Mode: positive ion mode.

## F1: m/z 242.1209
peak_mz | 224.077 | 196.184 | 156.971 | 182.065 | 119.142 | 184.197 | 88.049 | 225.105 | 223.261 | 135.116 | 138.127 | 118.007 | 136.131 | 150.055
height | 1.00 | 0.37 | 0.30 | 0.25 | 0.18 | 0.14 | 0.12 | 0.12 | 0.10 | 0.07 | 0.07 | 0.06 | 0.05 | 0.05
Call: By mass alone: 138.127 C9H16N+, 135.116 C10H15+. No confident formula. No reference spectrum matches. tR 77 s.

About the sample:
Organism or sample type: Homo sapiens
Sample: method: LC-MS positive mode, Orbitrap Velos, CSH column; material: plasma; extract: modified Folch chloroform/methanol
Project: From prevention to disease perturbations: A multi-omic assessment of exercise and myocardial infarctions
